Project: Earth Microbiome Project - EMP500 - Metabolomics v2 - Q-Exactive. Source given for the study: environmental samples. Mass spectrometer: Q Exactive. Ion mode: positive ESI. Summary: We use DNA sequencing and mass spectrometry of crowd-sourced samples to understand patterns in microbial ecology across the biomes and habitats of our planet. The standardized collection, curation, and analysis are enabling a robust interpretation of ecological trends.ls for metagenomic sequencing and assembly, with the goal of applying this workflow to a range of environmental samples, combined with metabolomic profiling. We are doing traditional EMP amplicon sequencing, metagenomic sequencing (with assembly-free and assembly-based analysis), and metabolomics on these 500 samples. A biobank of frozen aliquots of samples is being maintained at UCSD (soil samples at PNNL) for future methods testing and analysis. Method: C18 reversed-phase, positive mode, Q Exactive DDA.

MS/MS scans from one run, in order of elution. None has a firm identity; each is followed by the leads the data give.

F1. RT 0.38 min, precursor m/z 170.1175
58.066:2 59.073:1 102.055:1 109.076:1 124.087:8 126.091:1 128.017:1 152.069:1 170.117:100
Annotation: Likely formula C9H15NO2 ([M+H]+, ion C9H16NO2+).

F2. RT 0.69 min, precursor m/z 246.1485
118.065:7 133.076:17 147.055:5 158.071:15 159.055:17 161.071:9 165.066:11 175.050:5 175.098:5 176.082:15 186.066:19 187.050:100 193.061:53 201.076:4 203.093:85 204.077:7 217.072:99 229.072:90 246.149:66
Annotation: Low-mass fragments fit 118.065 C8H8N+.

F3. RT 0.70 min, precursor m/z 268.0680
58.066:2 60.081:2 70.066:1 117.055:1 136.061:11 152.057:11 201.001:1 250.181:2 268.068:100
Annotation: Candidate ion formulas, none certain: C9H10N5O5+, score 0.79. If right, neutral C9H9N5O5, [M+H]+. If C9H10N5O5+: fragments: 152.057 C5H6N5O+, 136.061 C5H6N5+.

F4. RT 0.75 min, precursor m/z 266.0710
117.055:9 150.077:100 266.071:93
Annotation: Ion formula probably C10H12N5O2S+. Estimated probability 0.54.
Peak assignments: 266.071 C10H12N5O2S+ precursor; 150.077 C6H8N5+ (C4H4O2S lost)

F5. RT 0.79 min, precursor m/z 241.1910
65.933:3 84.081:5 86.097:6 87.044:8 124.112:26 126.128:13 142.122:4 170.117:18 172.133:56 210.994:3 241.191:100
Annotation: Ion formula probably C13H25N2O2+. Estimated probability 0.71.
Peak assignments: 241.191 C13H25N2O2+ precursor; 172.133 C9H18NO2+ (C4H7N lost); 170.117 C9H16NO2+ (C4H9N lost); 142.122 C8H16NO+ (C5H9NO lost); 126.128 C8H16N+ (C5H9NO2 lost); 124.112 C8H14N+ (C5H11NO2 lost); 87.044 C4H7O2+ (C9H18N2 lost); 86.097 C5H12N+ (C8H13NO2 lost); 84.081 C5H10N+ (C8H15NO2 lost)

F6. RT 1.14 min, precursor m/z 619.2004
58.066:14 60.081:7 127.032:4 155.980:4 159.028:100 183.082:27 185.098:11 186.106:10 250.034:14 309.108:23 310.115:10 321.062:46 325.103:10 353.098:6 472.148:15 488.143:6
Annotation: Low-mass fragments fit 60.081 C3H10N+, 58.066 C3H8N+.

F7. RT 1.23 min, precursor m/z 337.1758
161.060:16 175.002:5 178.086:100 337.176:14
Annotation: Candidate ion formulas, none certain: C17H25N2O5+, score 0.75. If right, neutral C17H24N2O5, [M+H]+. If C17H25N2O5+: fragments: 178.086 C10H12NO2+, 161.060 C10H9O2+.

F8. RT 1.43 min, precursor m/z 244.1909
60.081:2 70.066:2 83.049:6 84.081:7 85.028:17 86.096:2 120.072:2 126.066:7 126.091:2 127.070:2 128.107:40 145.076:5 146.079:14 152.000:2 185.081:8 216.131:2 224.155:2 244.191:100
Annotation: Likely formula C13H25NO3 ([M+H]+, ion C13H26NO3+). Estimated probability 0.77.
Peak assignments: 244.191 C13H26NO3+ precursor; 128.107 C7H14NO+ (C6H12O2 lost); 126.091 C7H12NO+ (C6H14O2 lost); 86.096 C5H12N+ (C8H14O3 lost); 85.028 C4H5O2+ (C9H21NO lost); 84.081 C5H10N+ (C8H16O3 lost); 83.049 C5H7O+ (C8H19NO2 lost); 70.066 C4H8N+ (C9H18O3 lost); 60.081 C3H10N+ (C10H16O3 lost)

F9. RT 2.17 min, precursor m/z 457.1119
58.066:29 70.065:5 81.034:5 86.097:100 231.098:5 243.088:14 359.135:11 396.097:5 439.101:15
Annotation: [M+H]+ of C17H21N4O9P; best candidate, uncertain: flavin mononucleotide, Cc1cc2nc3c(O)nc(=O)nc-3n(CC(O)C(O)C(O)COP(=O)(O)O)c2cc1C. Class: Pteridines and derivatives. Estimated probability 0.58.
Peak assignments: 439.101 C17H20N4O8P+ (H2O lost); 396.097 C16H19N3O7P+ (CH3NO2 lost); 359.135 C17H19N4O5+ (H3PO4 lost); 243.088 C12H11N4O2+; 231.098 C9H15N2O5+; 86.097 C5H12N+; 81.034 C5H5O+; 70.065 C4H8N+; 58.066 C3H8N+
Possible structures for C17H21N4O9P [M+H]+ (probability): flavin mononucleotide, Cc1cc2nc3c(O)nc(=O)nc-3n(CC(O)C(O)C(O)COP(=O)(O)O)c2cc1C, p=0.58; Cc1cc2nc3c(=O)[nH]c(=O)nc-3n(CC(O)C(OP(=O)(O)O)C(O)CO)c2cc1C, p=0.08; Cc1cc2nc3c(=O)[nH]c(=O)nc-3n(CC(O)C(O)C(CO)OP(=O)(O)O)c2cc1C, p=0.06; Cc1ccc2c(nc3c(=O)[nH]c(=O)nc-3n2CC(O)C(O)C(O)COP(=O)(O)O)c1C, p=0.03; something else, p=0.25

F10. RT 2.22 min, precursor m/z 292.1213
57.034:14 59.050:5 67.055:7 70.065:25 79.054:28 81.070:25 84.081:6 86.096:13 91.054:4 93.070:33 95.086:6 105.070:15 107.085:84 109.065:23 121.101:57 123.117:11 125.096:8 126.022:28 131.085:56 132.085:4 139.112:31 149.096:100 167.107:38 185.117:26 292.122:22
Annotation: A weak lead: FA 10:2;O amide of taurine, C12H21NO5S, [M+H]+. Estimated probability 0.52.
Peak assignments: 292.122 C12H22NO5S+ precursor; 185.117 C10H17O3+ (C2H5NO2S lost); 167.107 C10H15O2+ (C2H7NO3S lost); 149.096 C10H13O+ (C2H9NO4S lost); 139.112 C9H15O+ (C3H7NO4S lost); 132.085 C6H14NS+ (C6H8O5 lost); 131.085 C10H11+ (C2H11NO5S lost); 126.022 C2H8NO3S+ (C10H14O2 lost); 125.096 C8H13O+ (C4H9NO4S lost); 123.117 C9H15+ (C3H7NO5S lost); 121.101 C9H13+ (C3H9NO5S lost); 109.065 C7H9O+ (C5H13NO4S lost); 107.085 C8H11+ (C4H11NO5S lost); 105.070 C8H9+ (C4H13NO5S lost); 95.086 C7H11+ (C5H11NO5S lost); 93.070 C7H9+ (C5H13NO5S lost); 91.054 C7H7+; 86.096 C5H12N+; 84.081 C5H10N+; 81.070 C6H9+; 79.054 C6H7+; 70.065 C4H8N+; 67.055 C5H7+; 59.050 C3H7O+; 57.034 C3H5O+

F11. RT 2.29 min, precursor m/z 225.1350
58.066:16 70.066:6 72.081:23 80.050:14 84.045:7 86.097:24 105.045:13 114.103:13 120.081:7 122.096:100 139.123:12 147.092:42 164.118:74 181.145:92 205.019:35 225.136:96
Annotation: Likely formula C10H16N4O2 ([M+H]+, ion C10H17N4O2+). Estimated probability 0.71.
Peak assignments: 225.136 C10H17N4O2+ precursor; 181.145 C9H17N4+ (CO2 lost); 164.118 C9H14N3+ (CH3NO2 lost); 147.092 C9H11N2+ (CH6N2O2 lost); 139.123 C8H15N2+ (C2H2N2O2 lost); 122.096 C8H12N+ (C2H5N3O2 lost); 120.081 C8H10N+ (C2H7N3O2 lost); 114.103 C5H12N3+ (C5H5NO2 lost); 105.045 C6H5N2+ (C4H12N2O2 lost); 86.097 C5H12N+ (C5H5N3O2 lost); 84.045 C4H6NO+ (C6H11N3O lost); 80.050 C5H6N+ (C5H11N3O2 lost); 72.081 C4H10N+ (C6H7N3O2 lost); 70.066 C4H8N+ (C6H9N3O2 lost); 58.066 C3H8N+ (C7H9N3O2 lost)

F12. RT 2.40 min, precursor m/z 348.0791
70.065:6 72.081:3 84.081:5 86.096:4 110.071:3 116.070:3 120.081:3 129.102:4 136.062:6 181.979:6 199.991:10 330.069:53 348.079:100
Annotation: Candidate ion formulas, none certain: C10H14N5O9+, score 0.57; C11H18N5O4S2+, score 0.14. If right, neutral C10H13N5O9, [M+H]+. If C10H14N5O9+: peaks explained: 330.069 C10H12N5O8+, 136.062 C5H6N5+, 120.081 C8H10N+, 116.070 C5H10NO2+, 110.071 C5H8N3+, 84.081 C5H10N+, 72.081 C4H10N+, 70.065 C4H8N+. Neutral losses: H2O to 330.069.

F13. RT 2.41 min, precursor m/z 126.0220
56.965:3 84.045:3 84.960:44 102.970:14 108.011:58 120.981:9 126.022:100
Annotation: [M+H]+ of C2H7NO3S; best candidate, uncertain: Taurine, NCCS(=O)(=O)O.

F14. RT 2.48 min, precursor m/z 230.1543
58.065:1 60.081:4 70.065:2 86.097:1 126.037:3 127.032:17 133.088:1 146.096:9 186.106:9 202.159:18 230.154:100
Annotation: Ion formula probably C15H20NO+. Estimated probability 0.78.
Peak assignments: 230.154 C15H20NO+ precursor; 202.159 C14H20N+ (CO lost); 146.096 C10H12N+ (C5H8O lost); 86.097 C5H12N+ (C10H8O lost); 70.065 C4H8N+ (C11H12O lost); 60.081 C3H10N+ (C12H10O lost); 58.065 C3H8N+ (C12H12O lost)

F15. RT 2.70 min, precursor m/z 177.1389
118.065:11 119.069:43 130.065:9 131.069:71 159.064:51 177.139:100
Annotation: Ion formula probably C11H17N2+. Some main peaks are unassigned, so the spectrum may be mixed.

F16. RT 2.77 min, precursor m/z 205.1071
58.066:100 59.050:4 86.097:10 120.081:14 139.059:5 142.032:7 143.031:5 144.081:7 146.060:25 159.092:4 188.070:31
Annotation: Low-mass fragments fit 120.081 C8H10N+, 86.097 C5H12N+, 58.066 C3H8N+.
